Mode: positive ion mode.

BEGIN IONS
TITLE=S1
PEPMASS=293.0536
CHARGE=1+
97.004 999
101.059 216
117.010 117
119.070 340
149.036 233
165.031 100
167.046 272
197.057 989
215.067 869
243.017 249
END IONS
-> Reads as inorganic or metal-containing ion. This scan alone may not settle the call. RT 149 s.

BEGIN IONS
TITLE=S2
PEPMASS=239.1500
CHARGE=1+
133.085 999 C6H13O3+
151.096 87 C6H15O4+ (loss of C4H8O2)
177.112 115 C8H17O4+ (loss of C2H6O2)
179.115 29
181.084 45
193.084 29
195.122 75 C8H19O5+ (loss of C2H4O)
239.148 223 C10H23O6+ (precursor)
END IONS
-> [M+H]+ of C10H22O6; a weak lead is pentaethylene glycol, OCCOCCOCCOCCOCCO or something close to it. RT 152 s.
Candidates for C10H22O6 [M+H]+, with the chance of each: pentaethylene glycol, OCCOCCOCCOCCOCCO (0.37) | other (0.63)

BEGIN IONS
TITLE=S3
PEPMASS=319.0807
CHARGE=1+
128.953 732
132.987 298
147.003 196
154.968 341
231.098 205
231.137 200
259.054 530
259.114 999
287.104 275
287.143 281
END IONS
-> Not annotated. RT 156 s.

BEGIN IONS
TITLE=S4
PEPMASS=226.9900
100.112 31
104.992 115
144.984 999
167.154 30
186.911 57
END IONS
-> Reads as inorganic or metal-containing ion. RT 164 s.

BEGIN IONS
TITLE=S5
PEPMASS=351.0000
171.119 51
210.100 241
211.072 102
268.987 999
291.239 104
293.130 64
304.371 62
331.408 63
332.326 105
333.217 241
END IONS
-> Reads as salt cluster ion (C8H12O8Na5+). This scan alone may not settle the call. RT 169 s.

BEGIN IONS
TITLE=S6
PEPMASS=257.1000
98.975 11
117.076 18
131.049 25 C9H7O+
131.085 62 C10H11+
159.080 385 C11H11O+ (loss of C5H6S)
175.034 19
257.099 999 C16H17OS+ (precursor)
END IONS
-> Tentative composition C16H17OS+. RT 171 s.

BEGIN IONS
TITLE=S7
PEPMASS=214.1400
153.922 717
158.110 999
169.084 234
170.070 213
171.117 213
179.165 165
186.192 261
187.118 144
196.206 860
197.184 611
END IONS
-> Losses from the precursor: C2H7N to 169.084. RT 173 s.

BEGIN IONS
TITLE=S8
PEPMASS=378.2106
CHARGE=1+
97.064 999 C6H9O+
99.044 628 C5H7O2+
101.059 441 C5H9O2+
113.059 607 C6H9O2+
115.075 453 C6H11O2+
123.080 624 C8H11O+
128.951 368
141.091 334 C8H13O2+
192.246 347
360.208 579
END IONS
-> Tentative composition C17H32NO8+. This scan alone may not settle the call. RT 177 s.

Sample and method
Source: Homo sapiens
Instrument: LTQ Velos ETD
Method: LC-MS/MS lipidomics positive mode
Material: blood plasma
Clinical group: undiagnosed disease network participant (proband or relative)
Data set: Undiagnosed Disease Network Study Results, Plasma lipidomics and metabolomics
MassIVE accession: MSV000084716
